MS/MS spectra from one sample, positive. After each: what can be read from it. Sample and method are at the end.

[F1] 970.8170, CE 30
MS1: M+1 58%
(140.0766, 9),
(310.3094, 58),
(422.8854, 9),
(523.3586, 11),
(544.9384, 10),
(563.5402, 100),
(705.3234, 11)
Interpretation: Likely formula C57H112NO8P ([M+H]+, ion C57H113NO8P+). Class: Glycerophospholipids. A better scan would help confirm this. It comes off at 1213 s.
Ranked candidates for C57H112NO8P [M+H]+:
  CCCCCCC=CCCCCCCCCCC(=O)OC(COCCCCCCCCCCCCCCCC)COP(=O)(O)OCCNC(=O)CCCCCCCCCCCCCCCCC: 0.08
  CCCCCCC=CCCCCCCCC(=O)OC(COCCCCCCCCCCCCCCCCCC)COP(=O)(O)OCCNC(=O)CCCCCCCCCCCCCCCCC: 0.06
  not listed: 0.86
Peaks:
  m/z 563.5402 C37H71O3+
  m/z 310.3094 C20H40NO+

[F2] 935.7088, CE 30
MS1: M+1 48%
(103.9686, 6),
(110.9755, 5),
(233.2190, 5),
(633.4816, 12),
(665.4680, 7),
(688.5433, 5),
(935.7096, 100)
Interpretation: Tentative composition C60H96NaO6+. A better scan would help confirm this. It comes off at 1213 s.

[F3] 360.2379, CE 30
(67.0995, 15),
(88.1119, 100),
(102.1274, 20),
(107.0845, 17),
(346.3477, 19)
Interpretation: Tentative composition C18H34NO6+. The spectrum may be mixed. It comes off at 1213 s.
Peaks:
  m/z 107.0845 C8H11+
  m/z 102.1274 C6H16N+
  m/z 88.1119 C5H14N+

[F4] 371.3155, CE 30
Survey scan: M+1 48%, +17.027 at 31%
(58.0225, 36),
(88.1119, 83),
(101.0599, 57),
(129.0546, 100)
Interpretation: Tentative composition C22H43O4+. It comes off at 1213 s.
Peaks:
  m/z 129.0546 C6H9O3+
  m/z 101.0599 C5H9O2+

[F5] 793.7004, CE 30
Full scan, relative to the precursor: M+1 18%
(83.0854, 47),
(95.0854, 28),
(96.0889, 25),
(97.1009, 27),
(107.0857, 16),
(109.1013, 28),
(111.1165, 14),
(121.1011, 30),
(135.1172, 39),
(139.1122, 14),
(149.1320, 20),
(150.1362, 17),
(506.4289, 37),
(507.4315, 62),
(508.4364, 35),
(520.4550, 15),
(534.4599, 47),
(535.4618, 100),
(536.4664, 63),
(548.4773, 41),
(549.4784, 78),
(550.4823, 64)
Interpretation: Tentative composition C48H93N2O6+. This ion alone may not settle the call. It comes off at 1214 s.
Peaks:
  m/z 550.4823 C34H64NO4+
  m/z 536.4664 C33H62NO4+
  m/z 520.4550 C29H62NO6+
  m/z 508.4364 C31H58NO4+
  m/z 149.1320 C11H17+
  m/z 139.1122 C9H15O+
  m/z 135.1172 C10H15+
  m/z 121.1011 C9H13+
  m/z 111.1165 C8H15+
  m/z 109.1013 C8H13+
  m/z 107.0857 C8H11+
  m/z 97.1009 C7H13+
  m/z 95.0854 C7H11+
  m/z 83.0854 C6H11+

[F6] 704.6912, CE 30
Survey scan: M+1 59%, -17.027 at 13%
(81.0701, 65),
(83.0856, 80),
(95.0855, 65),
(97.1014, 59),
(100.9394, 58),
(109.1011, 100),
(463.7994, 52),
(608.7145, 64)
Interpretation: Tentative composition C46H90NO3+. It comes off at 1214 s.
Peaks:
  m/z 109.1011 C8H13+
  m/z 97.1014 C7H13+
  m/z 95.0855 C7H11+
  m/z 83.0856 C6H11+
  m/z 81.0701 C6H9+

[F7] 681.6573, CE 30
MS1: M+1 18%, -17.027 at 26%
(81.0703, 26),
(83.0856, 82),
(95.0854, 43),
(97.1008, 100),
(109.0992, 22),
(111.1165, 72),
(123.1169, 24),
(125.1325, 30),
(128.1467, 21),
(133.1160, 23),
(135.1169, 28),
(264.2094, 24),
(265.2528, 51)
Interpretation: Likely formula C43H82O4 ([M+NH4]+, ion C43H86NO4+). What was isolated is the M+1 isotope of that ion. It comes off at 1214 s.

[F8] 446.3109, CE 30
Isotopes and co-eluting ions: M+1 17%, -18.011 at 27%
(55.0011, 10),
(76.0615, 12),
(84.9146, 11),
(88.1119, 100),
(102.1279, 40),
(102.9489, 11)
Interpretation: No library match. Formula candidates: C23H44NO7+ 0.53. If C23H44NO7+: main product ions: 102.1279 C6H16N+, 88.1119 C5H14N+. It comes off at 1214 s.

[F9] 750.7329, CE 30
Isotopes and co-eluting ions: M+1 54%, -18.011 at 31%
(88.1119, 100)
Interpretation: Tentative composition C48H96NO4+. A better scan would help confirm this. It comes off at 1214 s.

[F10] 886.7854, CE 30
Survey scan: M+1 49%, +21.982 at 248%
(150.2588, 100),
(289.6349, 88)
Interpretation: Tentative composition C56H104NO6+. A better scan would help confirm this. It comes off at 1214 s.

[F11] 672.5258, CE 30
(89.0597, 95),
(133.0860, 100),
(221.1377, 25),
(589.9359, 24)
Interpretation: Likely formula C34H70O11 ([M+NH4]+, ion C34H74NO11+). It comes off at 1215 s.
Ranked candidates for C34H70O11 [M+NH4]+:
  CCCCCCCCCCCCCCOCCOCCOCCOCCOCCOCCOCCOCCOCCOCCO: 0.26
  not listed: 0.74
Peaks:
  m/z 221.1377 C10H21O5+
  m/z 133.0860 C6H13O3+
  m/z 89.0597 C4H9O2+

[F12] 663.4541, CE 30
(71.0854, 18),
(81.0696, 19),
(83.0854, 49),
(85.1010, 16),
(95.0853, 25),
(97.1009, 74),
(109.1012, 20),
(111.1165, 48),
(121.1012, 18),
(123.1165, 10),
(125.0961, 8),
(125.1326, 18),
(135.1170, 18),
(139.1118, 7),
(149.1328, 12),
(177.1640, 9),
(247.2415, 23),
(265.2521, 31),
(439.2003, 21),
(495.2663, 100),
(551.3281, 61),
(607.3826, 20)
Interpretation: [M+H]+ of C42H63O4P, probably Tris(2,4-di-tert-butylphenyl)phosphate, CC(C)(C)c1ccc(OP(=O)(Oc2ccc(C(C)(C)C)cc2C(C)(C)C)Oc2ccc(C(C)(C)C)cc2C(C)(C)C)c(C(C)(C)C)c1. A better scan would help confirm this. The spectrum may be mixed. It comes off at 1215 s.
Ranked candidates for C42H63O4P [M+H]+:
  Tris(2,4-di-tert-butylphenyl)phosphate, CC(C)(C)c1ccc(OP(=O)(Oc2ccc(C(C)(C)C)cc2C(C)(C)C)Oc2ccc(C(C)(C)C)cc2C(C)(C)C)c(C(C)(C)C)c1: 0.74
  tris(3,5-ditert-butylphenyl) phosphate, CC(C)(C)c1cc(OP(=O)(Oc2cc(C(C)(C)C)cc(C(C)(C)C)c2)Oc2cc(C(C)(C)C)cc(C(C)(C)C)c2)cc(C(C)(C)C)c1: 0.04
  not listed: 0.22
Peaks:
  m/z 551.3281 C34H48O4P+
  m/z 495.2663 C30H40O4P+
  m/z 265.2521 C18H33O+
  m/z 247.2415 C18H31+
  m/z 177.1640 C13H21+
  m/z 149.1328 C11H17+
  m/z 139.1118 C9H15O+
  m/z 135.1170 C10H15+
  m/z 125.1326 C9H17+
  m/z 125.0961 C8H13O+
  m/z 123.1165 C9H15+
  m/z 121.1012 C9H13+
  m/z 111.1165 C8H15+
  m/z 109.1012 C8H13+
  m/z 97.1009 C7H13+
  m/z 95.0853 C7H11+
  m/z 85.1010 C6H13+
  m/z 83.0854 C6H11+
  m/z 81.0696 C6H9+
  m/z 71.0854 C5H11+

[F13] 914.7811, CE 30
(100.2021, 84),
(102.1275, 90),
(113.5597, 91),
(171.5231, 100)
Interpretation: Tentative composition C55H105NNaO7+. This ion alone may not settle the call. Some main peaks are unassigned, so the spectrum may be mixed. It comes off at 1215 s.

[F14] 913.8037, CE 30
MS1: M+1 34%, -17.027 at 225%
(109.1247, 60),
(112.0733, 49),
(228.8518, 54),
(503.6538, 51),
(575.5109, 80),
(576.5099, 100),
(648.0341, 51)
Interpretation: Tentative composition C58H106NO6+. What was isolated is the M+1 isotope of that ion. It comes off at 1215 s.

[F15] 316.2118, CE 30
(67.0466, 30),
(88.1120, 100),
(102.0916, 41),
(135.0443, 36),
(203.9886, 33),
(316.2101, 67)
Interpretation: Tentative composition C16H30NO5+. It comes off at 1215 s.
Peaks:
  m/z 316.2101 C16H30NO5+ (precursor)
  m/z 135.0443 C8H7O2+
  m/z 102.0916 C5H12NO+
  m/z 88.1120 C5H14N+

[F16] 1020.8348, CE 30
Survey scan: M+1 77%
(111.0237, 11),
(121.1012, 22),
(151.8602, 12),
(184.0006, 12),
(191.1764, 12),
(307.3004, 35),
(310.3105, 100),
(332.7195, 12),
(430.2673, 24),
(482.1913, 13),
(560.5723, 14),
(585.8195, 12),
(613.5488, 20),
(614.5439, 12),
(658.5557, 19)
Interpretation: Tentative composition C61H115NO8P+. It comes off at 1216 s.
Peaks:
  m/z 310.3105 C20H40NO+
  m/z 184.0006 C3H7NO6P+
  m/z 121.1012 C9H13+

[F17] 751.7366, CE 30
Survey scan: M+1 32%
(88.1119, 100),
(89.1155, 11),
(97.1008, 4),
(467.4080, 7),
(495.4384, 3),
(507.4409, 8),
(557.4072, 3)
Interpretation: Tentative composition C48H96NO4+. What was isolated is the M+1 isotope of that ion. It comes off at 1216 s.

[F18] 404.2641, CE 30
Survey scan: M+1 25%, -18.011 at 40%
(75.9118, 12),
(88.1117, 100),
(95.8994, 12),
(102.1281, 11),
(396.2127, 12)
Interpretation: Tentative composition C20H38NO7+. A better scan would help confirm this. It comes off at 1216 s.
Peaks:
  m/z 102.1281 C6H16N+
  m/z 88.1117 C5H14N+

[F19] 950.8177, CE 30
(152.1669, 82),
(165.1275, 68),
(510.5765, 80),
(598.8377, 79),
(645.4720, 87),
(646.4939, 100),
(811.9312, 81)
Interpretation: Tentative composition C61H108NO6+. A better scan would help confirm this. The spectrum may be mixed. It comes off at 1216 s.

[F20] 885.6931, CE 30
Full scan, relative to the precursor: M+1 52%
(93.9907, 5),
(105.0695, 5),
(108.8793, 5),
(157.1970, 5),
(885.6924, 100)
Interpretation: Ion formula C56H94NaO6+; adduct and structure open. A better scan would help confirm this. It comes off at 1216 s.

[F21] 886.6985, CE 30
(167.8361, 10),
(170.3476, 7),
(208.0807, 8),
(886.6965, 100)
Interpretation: Tentative composition C56H94NaO6+. What was isolated is the M+1 isotope of that ion. The spectrum may be mixed. It comes off at 1216 s.

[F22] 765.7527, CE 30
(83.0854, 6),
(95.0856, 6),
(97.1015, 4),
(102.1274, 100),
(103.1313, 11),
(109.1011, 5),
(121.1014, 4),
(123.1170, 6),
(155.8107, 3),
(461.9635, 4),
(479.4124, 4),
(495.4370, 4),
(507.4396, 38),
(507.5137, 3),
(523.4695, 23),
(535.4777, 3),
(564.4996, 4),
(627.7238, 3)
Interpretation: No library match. No formula scored well. Low-mass fragments fit 123.1170 C9H15+, 109.1011 C8H13+, 102.1274 C6H16N+, 95.0856 C7H11+, 83.0854 C6H11+. The spectrum may be mixed. It comes off at 1216 s.

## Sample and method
Source: Caenorhabditis elegans
Instrument: Thermo Orbitrap ID-X Tribrid
Study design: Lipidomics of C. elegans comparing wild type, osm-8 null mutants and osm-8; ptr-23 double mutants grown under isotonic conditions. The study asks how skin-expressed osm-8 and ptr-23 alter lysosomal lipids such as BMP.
Method: positive mode lipidomics, C18
Time: day 1 adult
Genotype: osm-8(dr170) mutant
Medium: NGM plates with OP50, 51 mM NaCl
Material: whole worms (day 1 adults)
Study: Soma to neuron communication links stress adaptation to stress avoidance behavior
